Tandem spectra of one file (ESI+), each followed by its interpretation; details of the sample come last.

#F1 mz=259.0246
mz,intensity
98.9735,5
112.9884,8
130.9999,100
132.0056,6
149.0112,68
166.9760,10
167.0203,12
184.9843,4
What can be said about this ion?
Likely metal adduct ion. tR 2 s.

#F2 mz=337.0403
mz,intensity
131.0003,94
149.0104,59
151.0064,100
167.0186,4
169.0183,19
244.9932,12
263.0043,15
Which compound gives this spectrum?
Likely metal adduct ion. tR 2 s.

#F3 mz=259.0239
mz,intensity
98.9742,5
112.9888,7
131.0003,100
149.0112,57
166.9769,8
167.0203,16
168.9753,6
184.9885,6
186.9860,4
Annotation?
Likely metal adduct ion. tR 6 s.

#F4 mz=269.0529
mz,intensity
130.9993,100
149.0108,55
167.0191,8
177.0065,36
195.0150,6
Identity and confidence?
Likely metal adduct ion. tR 8 s.

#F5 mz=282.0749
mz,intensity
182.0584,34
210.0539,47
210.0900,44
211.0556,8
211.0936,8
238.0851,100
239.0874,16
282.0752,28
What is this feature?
C16H12NO4+; most likely C16H11NO4 as [M+H]+. No structure assigned. tR 16 s.
Peaks: 282.0752 precursor; 238.0851 C15H12NO2+; 210.0900 C14H12NO+; 210.0539 C13H8NO2+; 182.0584 C12H8NO+

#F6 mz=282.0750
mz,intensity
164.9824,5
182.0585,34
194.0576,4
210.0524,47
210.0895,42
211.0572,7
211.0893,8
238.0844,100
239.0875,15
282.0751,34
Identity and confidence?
C16H12NO4+; most likely C16H11NO4 as [M+H]+. No structure assigned. tR 24 s.
Peaks: 282.0751 precursor; 238.0844 C15H12NO2+; 210.0895 C14H12NO+; 210.0524 C13H8NO2+; 194.0576 C13H8NO+; 182.0585 C12H8NO+

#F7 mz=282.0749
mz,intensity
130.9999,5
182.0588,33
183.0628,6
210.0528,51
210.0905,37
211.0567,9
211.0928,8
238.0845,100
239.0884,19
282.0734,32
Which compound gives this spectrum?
C16H12NO4+; most likely C16H11NO4 as [M+H]+. No structure assigned. tR 25 s.
Peaks: 282.0734 precursor; 238.0845 C15H12NO2+; 210.0905 C14H12NO+; 210.0528 C13H8NO2+; 182.0588 C12H8NO+

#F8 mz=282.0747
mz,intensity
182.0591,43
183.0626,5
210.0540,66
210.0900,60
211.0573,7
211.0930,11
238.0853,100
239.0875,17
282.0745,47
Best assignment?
C16H12NO4+; most likely C16H11NO4 as [M+H]+. No structure assigned. tR 30 s.
Peaks: 282.0745 precursor; 238.0853 C15H12NO2+; 210.0900 C14H12NO+; 210.0540 C13H8NO2+; 182.0591 C12H8NO+

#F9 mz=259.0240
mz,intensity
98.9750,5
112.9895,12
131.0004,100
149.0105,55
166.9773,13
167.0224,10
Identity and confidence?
Likely metal adduct ion. tR 38 s.

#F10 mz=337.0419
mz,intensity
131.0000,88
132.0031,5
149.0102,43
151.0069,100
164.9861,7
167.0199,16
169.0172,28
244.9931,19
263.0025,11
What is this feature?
Likely metal adduct ion. tR 40 s.

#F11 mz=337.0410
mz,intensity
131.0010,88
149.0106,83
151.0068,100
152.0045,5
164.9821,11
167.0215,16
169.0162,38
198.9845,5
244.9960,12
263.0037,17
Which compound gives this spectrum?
Likely metal adduct ion. tR 42 s.

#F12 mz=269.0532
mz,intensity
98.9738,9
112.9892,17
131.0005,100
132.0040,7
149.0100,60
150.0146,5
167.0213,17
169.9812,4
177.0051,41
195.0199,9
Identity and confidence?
Likely metal adduct ion. tR 43 s.

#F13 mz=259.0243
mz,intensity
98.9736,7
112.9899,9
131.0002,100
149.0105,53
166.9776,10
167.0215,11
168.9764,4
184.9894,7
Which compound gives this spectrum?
Likely metal adduct ion. tR 70 s.

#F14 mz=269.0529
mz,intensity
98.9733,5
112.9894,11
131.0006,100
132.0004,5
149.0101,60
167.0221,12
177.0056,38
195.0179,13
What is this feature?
Likely metal adduct ion. tR 75 s.

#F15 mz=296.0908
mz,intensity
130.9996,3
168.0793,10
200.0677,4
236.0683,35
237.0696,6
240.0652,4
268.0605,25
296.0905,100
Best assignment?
Best ion formula, uncertain: C17H14NO4+. tR 93 s.
Peaks: 296.0905 precursor; 268.0605 C15H10NO4+; 240.0652 C14H10NO3+; 236.0683 C15H10NO2+; 168.0793 C12H10N+

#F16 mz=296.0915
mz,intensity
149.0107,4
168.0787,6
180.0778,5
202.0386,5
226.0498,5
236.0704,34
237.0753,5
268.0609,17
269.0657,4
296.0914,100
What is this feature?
Best ion formula, uncertain: C17H14NO4+. tR 94 s.
Peaks: 296.0914 precursor; 268.0609 C15H10NO4+; 236.0704 C15H10NO2+; 226.0498 C13H8NO3+; 168.0787 C12H10N+

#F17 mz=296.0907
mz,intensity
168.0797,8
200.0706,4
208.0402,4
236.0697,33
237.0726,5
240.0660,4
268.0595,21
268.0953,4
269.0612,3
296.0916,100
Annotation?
Best ion formula, uncertain: C17H14NO4+. tR 101 s.
Peaks: 296.0916 precursor; 268.0953 C16H14NO3+; 268.0595 C15H10NO4+; 240.0660 C14H10NO3+; 236.0697 C15H10NO2+; 200.0706 C12H10NO2+; 168.0797 C12H10N+

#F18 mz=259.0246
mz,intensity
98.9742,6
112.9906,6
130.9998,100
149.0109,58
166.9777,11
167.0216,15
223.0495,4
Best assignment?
Likely metal adduct ion. tR 104 s.

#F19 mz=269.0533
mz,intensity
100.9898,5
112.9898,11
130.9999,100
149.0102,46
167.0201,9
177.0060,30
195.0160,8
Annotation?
Likely metal adduct ion. tR 107 s.

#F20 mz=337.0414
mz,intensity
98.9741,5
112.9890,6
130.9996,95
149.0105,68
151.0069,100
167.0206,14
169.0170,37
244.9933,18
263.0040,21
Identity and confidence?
Likely metal adduct ion. tR 135 s.

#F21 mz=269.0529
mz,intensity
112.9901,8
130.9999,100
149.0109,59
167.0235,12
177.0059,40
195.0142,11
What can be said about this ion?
Likely metal adduct ion. tR 139 s.

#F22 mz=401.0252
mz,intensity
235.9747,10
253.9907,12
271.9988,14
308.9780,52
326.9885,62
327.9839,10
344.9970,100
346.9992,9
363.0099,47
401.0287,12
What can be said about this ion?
Formula candidates: C18H13N2O5S2+ 0.15. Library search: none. tR 157 s.

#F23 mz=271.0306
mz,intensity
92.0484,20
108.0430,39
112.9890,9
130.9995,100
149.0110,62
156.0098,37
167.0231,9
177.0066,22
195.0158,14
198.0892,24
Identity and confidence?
Ion formula C9H11N4O2S2+; adduct and structure open. tR 160 s.

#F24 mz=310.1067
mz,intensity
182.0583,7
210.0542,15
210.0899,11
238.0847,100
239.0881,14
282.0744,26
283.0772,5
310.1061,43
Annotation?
Best ion formula, uncertain: C18H16NO4+. tR 162 s.
Peaks: 310.1061 precursor; 282.0744 C16H12NO4+; 238.0847 C15H12NO2+; 210.0899 C14H12NO+; 210.0542 C13H8NO2+; 182.0583 C12H8NO+

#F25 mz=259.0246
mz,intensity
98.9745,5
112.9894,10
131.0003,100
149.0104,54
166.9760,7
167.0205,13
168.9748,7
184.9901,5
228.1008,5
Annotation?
Likely metal adduct ion. tR 166 s.

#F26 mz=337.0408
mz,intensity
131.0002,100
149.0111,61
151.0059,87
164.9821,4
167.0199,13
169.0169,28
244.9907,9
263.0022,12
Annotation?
Likely metal adduct ion. tR 166 s.

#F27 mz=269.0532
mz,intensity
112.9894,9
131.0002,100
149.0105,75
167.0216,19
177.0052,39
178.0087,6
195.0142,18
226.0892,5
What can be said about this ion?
Likely metal adduct ion. tR 170 s.

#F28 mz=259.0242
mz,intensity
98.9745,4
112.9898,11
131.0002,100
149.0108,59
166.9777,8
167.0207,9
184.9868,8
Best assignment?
Likely metal adduct ion. tR 198 s.

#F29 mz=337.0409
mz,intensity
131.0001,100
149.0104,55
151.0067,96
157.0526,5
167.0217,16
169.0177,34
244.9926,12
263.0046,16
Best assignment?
Likely metal adduct ion. tR 198 s.

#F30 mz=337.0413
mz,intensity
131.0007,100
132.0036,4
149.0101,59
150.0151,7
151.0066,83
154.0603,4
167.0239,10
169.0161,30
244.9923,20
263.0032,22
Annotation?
Likely metal adduct ion. tR 229 s.

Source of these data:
Organism or sample type: Mus musculus
Mass spectrometer: maXis
Study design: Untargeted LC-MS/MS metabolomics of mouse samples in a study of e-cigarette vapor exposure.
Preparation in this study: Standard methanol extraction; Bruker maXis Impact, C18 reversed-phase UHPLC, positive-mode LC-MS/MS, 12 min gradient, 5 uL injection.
This injection: method: C18 reversed-phase UHPLC, positive mode, maXis Impact; material: standard mix; run type: standard; extract: methanol
Project: SEED - - E-cig
